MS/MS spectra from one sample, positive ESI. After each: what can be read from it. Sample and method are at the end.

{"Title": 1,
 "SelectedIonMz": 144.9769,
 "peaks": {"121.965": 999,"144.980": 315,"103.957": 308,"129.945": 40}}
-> Reads as inorganic or metal-containing ion. A better scan would help confirm this. (p = 0.71). RT = 528 s

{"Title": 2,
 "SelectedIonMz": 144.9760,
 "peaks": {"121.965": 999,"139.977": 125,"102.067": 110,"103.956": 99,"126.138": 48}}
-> Reads as inorganic or metal-containing ion. (p = 0.80). RT = 549 s

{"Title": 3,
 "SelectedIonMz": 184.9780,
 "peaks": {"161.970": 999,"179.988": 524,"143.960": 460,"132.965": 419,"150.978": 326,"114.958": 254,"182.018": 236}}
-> Reads as inorganic or metal-containing ion. A better scan would help confirm this. (p = 0.75). RT = 570 s

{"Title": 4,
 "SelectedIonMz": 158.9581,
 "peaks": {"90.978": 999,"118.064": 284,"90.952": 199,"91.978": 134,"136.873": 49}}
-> Reads as inorganic or metal-containing ion. (p = 0.80). RT = 580 s

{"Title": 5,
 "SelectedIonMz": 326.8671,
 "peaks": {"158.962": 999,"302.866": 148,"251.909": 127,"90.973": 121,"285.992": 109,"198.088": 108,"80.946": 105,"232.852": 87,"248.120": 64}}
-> Reads as inorganic or metal-containing ion. A better scan would help confirm this. (p = 0.71). RT = 582 s

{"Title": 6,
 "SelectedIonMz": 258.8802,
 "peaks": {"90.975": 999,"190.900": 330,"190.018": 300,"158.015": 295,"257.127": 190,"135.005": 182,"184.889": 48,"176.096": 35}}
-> Reads as inorganic or metal-containing ion. A better scan would help confirm this. (p = 0.57). RT = 591 s

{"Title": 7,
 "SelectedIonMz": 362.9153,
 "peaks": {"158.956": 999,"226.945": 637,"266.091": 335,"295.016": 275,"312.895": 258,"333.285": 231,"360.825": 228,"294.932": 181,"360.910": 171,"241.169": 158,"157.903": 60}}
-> Reads as inorganic or metal-containing ion. A better scan would help confirm this. (p = 0.69). RT = 593 s

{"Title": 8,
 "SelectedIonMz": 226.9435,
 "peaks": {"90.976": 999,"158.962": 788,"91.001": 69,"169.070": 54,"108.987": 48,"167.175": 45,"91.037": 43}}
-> Reads as inorganic or metal-containing ion. A better scan would help confirm this. (p = 0.78). RT = 597 s

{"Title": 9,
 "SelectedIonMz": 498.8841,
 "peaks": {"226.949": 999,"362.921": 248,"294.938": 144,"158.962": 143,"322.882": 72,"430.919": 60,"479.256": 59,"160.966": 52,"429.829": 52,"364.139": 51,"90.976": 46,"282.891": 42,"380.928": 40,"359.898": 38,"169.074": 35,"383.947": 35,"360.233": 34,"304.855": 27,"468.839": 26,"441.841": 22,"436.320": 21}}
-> Reads as inorganic or metal-containing ion. (p = 0.80). RT = 597 s

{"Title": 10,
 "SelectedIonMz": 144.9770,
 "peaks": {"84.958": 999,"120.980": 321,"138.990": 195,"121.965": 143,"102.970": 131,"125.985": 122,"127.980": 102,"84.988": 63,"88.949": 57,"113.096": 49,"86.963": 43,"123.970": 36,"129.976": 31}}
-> Reads as inorganic or metal-containing ion. (p = 0.80). RT = 599 s

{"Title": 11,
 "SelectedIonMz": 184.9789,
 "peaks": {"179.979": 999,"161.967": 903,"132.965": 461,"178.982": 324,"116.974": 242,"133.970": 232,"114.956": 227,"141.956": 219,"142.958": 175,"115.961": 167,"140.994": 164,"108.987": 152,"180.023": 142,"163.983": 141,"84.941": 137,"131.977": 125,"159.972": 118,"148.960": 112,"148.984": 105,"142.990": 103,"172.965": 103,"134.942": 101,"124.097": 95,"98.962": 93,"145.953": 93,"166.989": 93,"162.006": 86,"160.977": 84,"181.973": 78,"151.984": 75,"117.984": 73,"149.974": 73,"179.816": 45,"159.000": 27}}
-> Reads as inorganic or metal-containing ion. A better scan would help confirm this. (p = 0.76). RT = 600 s

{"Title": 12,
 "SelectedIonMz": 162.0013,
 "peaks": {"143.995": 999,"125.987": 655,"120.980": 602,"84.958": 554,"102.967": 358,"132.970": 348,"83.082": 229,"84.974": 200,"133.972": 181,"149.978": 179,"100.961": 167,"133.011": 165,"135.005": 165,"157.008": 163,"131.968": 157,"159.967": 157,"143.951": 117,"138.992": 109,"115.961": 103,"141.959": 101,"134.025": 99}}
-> Reads as inorganic or metal-containing ion. A better scan would help confirm this. (p = 0.78). RT = 600 s

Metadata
Organism or sample type: Homo sapiens
Mass spectrometer: maXis
Clinical group: healthy
Extract: ethanol-water 1:1
Method: C18 reverse phase, ESI positive, maXis
Material: facial skin swab
Project: Shiseido skin samples
Tags: skin, beauty products
Accession: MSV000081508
